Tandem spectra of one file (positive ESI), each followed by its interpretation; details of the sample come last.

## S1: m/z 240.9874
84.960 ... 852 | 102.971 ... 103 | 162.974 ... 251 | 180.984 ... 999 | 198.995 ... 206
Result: Reads as inorganic or metal-containing ion. Estimated probability 0.80. RT = 90 s

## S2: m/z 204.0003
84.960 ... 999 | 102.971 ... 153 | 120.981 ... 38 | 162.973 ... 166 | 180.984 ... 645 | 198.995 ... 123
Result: Reads as inorganic or metal-containing ion. Estimated probability 0.80. RT = 90 s

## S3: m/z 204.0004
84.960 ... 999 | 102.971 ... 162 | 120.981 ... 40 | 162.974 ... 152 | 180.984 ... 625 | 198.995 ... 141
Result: Reads as inorganic or metal-containing ion. Estimated probability 0.80. RT = 92 s

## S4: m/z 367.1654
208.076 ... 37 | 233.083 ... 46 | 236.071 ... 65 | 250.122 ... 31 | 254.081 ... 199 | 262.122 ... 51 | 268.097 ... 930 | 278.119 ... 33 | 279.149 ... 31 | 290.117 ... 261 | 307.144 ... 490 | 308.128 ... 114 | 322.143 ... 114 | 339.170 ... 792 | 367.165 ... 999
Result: C21H23N2O4+; most likely C21H22N2O4 as [M+H]+. No structure assigned. Estimated probability 0.87. RT = 94 s.
Annotated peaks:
  236.071: C15H10NO2+
  254.081: C15H12NO3+
  262.122: C18H16NO+
  268.097: C16H14NO3+
  290.117: C19H16NO2+
  307.144: C19H19N2O2+
  308.128: C19H18NO3+
  339.170: C20H23N2O3+
  367.165: precursor

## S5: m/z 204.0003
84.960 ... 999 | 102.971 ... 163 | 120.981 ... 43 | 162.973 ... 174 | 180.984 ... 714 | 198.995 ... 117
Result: Reads as inorganic or metal-containing ion. Estimated probability 0.80. RT = 95 s

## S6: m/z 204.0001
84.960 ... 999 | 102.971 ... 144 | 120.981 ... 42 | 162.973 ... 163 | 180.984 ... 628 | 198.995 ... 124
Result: Reads as inorganic or metal-containing ion. Estimated probability 0.80. RT = 97 s

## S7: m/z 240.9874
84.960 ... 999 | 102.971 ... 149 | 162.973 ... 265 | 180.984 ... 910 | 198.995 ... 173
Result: Reads as inorganic or metal-containing ion. This scan alone may not settle the call. Estimated probability 0.78. RT = 97 s

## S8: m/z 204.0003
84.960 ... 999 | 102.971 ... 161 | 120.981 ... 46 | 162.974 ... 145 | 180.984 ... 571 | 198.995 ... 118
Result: Reads as inorganic or metal-containing ion. Estimated probability 0.80. RT = 100 s

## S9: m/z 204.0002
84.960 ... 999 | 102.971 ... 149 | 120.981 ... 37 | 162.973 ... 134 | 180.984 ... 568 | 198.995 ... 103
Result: Reads as inorganic or metal-containing ion. Estimated probability 0.80. RT = 105 s

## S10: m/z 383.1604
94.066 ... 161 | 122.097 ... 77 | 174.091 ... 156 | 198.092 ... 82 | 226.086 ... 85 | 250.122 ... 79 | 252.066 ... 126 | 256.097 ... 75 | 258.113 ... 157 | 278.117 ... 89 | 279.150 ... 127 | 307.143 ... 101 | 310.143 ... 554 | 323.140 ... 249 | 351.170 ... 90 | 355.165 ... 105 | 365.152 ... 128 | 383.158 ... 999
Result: C21H23N2O5+; most likely C21H22N2O5 as [M+H]+. No structure assigned. Estimated probability 0.82. RT = 106 s.
Annotated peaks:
  94.066: C6H8N+
  122.097: C8H12N+
  174.091: C11H12NO+
  198.092: C13H12NO+
  226.086: C14H12NO2+
  250.122: C17H16NO+
  252.066: C15H10NO3+
  256.097: C15H14NO3+
  258.113: C15H16NO3+
  278.117: C18H16NO2+
  279.150: C18H19N2O+
  307.143: C19H19N2O2+
  310.143: C19H20NO3+
  323.140: C19H19N2O3+
  355.165: C20H23N2O4+
  365.152: C21H21N2O4+
  383.158: precursor

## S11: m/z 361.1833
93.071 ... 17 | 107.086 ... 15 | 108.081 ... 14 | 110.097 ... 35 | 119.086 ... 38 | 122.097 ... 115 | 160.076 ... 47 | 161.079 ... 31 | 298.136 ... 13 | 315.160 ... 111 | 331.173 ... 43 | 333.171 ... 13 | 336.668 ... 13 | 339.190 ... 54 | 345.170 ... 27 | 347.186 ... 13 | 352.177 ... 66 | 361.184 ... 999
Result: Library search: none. No formula scored well. Mass differences fit CH2O to 331.173. Low-mass fragments fit 122.097 C8H12N+, 119.086 C9H11+, 110.097 C7H12N+, 108.081 C7H10N+, 107.086 C8H11+, 93.071 C7H9+. RT = 106 s

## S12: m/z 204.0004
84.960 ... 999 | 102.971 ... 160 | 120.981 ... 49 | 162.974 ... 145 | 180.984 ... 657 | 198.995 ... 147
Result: Reads as inorganic or metal-containing ion. Estimated probability 0.80. RT = 109 s

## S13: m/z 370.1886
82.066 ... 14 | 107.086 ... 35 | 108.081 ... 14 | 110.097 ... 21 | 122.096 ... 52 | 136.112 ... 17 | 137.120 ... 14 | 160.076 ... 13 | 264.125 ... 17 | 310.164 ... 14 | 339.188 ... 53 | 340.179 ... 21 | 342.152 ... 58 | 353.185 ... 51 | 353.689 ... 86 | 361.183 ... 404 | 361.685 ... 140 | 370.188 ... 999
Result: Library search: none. No formula scored well. Low-mass fragments fit 122.096 C8H12N+, 110.097 C7H12N+, 107.086 C8H11+. RT = 110 s

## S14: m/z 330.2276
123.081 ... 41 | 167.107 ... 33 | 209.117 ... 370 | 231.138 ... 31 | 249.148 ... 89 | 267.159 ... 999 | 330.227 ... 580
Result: Likely Arteether, CCOC1OC2OC3(C)CCC4C(C)CCC(C1C)C24OO3 (C17H28O5, [M+NH4]+). Class: Prenol lipids. Estimated probability 0.87. RT = 111 s.
Annotated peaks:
  123.081: C8H11O+
  249.148: C15H21O3+
  267.159: C15H23O4+
  330.227: precursor
Candidates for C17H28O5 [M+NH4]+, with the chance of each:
  87% Arteether, CCOC1OC2OC3(C)CCC4C(C)CCC(C1C)C24OO3
  13% something else

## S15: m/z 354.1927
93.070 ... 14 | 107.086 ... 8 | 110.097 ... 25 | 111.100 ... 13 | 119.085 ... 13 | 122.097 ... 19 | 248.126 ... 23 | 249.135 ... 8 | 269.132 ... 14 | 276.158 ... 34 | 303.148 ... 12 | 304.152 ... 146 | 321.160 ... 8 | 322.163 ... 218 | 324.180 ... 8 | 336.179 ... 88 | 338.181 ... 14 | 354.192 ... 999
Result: Ion formula probably C19H24N5O2+. RT = 111 s

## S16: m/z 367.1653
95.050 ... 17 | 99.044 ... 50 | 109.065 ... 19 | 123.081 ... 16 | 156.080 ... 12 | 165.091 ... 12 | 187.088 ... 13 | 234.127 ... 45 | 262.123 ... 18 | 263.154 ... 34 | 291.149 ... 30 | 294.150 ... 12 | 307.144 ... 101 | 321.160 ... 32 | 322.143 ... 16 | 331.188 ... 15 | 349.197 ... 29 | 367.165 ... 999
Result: C21H23N2O4+; most likely C21H22N2O4 as [M+H]+. No structure assigned. Estimated probability 0.84. RT = 112 s.
Annotated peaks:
  95.050: C6H7O+
  99.044: C5H7O2+
  109.065: C7H9O+
  123.081: C8H11O+
  156.080: C11H10N+
  165.091: C10H13O2+
  187.088: C11H11N2O+
  234.127: C17H16N+
  262.123: C18H16NO+
  263.154: C18H19N2+
  291.149: C19H19N2O+
  294.150: C19H20NO2+
  307.144: C19H19N2O2+
  321.160: C20H21N2O2+
  367.165: precursor
Candidates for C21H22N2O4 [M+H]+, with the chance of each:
  16% CC=C1C[N+]2([O-])CCC34C(=Nc5ccccc53)C2CC1C4(C=O)C(=O)OC
  8% CC=C1COC(O)C2(C(=O)OC)C1CC1=NCCc3c1n2c1ccccc31
  76% something else

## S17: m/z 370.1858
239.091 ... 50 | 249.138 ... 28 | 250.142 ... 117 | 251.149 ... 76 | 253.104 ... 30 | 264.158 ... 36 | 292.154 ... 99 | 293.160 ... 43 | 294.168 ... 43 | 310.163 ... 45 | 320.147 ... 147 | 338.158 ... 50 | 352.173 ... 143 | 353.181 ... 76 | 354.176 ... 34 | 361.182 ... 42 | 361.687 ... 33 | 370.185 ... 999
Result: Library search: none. Ranked ion formulas (unconfirmed): C16H29NNaO7+ 0.13. RT = 113 s

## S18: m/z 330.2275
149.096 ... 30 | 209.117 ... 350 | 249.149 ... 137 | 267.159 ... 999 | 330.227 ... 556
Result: Likely Arteether, CCOC1OC2OC3(C)CCC4C(C)CCC(C1C)C24OO3 (C17H28O5, [M+NH4]+). Class: Prenol lipids. Estimated probability 0.86. RT = 113 s.
Annotated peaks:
  249.149: C15H21O3+
  267.159: C15H23O4+
  330.227: precursor
Candidates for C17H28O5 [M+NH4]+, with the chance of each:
  86% Arteether, CCOC1OC2OC3(C)CCC4C(C)CCC(C1C)C24OO3
  14% something else

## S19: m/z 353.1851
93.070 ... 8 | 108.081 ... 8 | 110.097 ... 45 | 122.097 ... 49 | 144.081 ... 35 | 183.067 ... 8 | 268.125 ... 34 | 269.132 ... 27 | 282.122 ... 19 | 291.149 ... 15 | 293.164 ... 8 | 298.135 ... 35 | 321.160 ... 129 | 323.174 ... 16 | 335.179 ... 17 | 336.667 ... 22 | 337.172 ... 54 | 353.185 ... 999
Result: Ion formula probably C21H25N2O3+. Estimated probability 0.59. RT = 116 s.
Annotated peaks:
  93.070: C7H9+
  108.081: C7H10N+
  110.097: C7H12N+
  122.097: C8H12N+
  144.081: C10H10N+
  291.149: C19H19N2O+
  293.164: C19H21N2O+
  321.160: C20H21N2O2+
  353.185: precursor

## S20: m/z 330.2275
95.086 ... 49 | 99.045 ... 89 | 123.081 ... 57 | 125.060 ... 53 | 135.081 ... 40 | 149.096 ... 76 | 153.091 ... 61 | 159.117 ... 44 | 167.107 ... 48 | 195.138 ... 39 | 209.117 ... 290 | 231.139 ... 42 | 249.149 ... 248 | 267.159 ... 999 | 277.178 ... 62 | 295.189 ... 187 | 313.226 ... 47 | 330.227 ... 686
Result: Likely Arteether, CCOC1OC2OC3(C)CCC4C(C)CCC(C1C)C24OO3 (C17H28O5, [M+NH4]+). Estimated probability 0.84. RT = 116 s.
Annotated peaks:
  95.086: C7H11+
  99.045: C5H7O2+
  123.081: C8H11O+
  125.060: C7H9O2+
  149.096: C10H13O+
  153.091: C9H13O2+
  159.117: C12H15+
  167.107: C10H15O2+
  231.139: C15H19O2+
  249.149: C15H21O3+
  267.159: C15H23O4+
  330.227: precursor
Candidates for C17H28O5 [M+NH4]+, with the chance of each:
  84% Arteether, CCOC1OC2OC3(C)CCC4C(C)CCC(C1C)C24OO3
  16% something else

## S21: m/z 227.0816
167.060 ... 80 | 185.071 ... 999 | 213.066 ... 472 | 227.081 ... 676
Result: [M+H]+ of C13H10N2O2; best candidate, uncertain: methyl 9H-pyrido[3,4-b]indole-3-carboxylate, COC(=O)c1cc2c(cn1)[nH]c1ccccc12. Estimated probability 0.63. RT = 116 s.
Annotated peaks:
  167.060: C11H7N2+
  185.071: C11H9N2O+
  213.066: C12H9N2O2+
  227.081: precursor
Candidates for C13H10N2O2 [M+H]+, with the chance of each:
  63% methyl 9H-pyrido[3,4-b]indole-3-carboxylate, COC(=O)c1cc2c(cn1)[nH]c1ccccc12
  12% COC(=O)c1nccc2c1[nH]c1ccccc12
  25% something else

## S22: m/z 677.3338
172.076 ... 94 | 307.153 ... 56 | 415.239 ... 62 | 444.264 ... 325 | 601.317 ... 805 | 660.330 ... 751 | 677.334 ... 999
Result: C40H45N4O6+; most likely C40H44N4O6 as [M+H]+. No structure assigned. This scan alone may not settle the call. Estimated probability 0.77. RT = 117 s.
Annotated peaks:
  172.076: C11H10NO+
  415.239: C27H31N2O2+
  660.330: C40H44N4O5+•
  677.334: precursor
Candidates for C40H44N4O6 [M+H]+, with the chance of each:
  28% COc1ccc2nccc(C3OC(=O)CC4CN5CCC4CC5C(c4ccnc5ccc(OC)cc45)OC(=O)CC4CN5CCC4CC35)c2c1
  72% something else

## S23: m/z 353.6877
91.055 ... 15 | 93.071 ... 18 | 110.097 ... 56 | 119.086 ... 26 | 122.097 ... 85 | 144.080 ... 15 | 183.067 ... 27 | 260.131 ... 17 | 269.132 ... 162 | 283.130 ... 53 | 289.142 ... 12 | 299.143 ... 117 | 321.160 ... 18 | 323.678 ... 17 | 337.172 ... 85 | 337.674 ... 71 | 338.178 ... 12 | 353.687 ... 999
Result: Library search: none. No formula scored well. Mass differences fit CH2O to 323.678. Low-mass fragments fit 144.080 C10H10N+, 122.097 C8H12N+, 119.086 C9H11+, 110.097 C7H12N+, 93.071 C7H9+, 91.055 C7H7+. RT = 117 s

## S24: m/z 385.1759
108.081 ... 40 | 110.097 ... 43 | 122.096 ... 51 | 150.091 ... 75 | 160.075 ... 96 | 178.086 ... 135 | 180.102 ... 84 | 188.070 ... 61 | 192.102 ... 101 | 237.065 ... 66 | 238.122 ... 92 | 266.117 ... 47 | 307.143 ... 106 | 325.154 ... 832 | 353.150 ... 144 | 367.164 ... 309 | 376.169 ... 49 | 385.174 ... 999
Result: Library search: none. No formula scored well. Mass differences fit CH4O to 353.150, C2H4O2 to 325.154. Low-mass fragments fit 122.096 C8H12N+, 110.097 C7H12N+. RT = 119 s

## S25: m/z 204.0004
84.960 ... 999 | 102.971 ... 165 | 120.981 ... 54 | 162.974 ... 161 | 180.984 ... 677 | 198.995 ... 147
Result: Reads as inorganic or metal-containing ion. Estimated probability 0.80. RT = 120 s

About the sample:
Sample origin: Tabernaemontana bovina
Instrument: Q Exactive
Method: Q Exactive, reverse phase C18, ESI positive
Extract: ethyl acetate (100%)
Material: leaves
Project: sdiv ecometabolomics toydataset
Tags: ecometabolomics
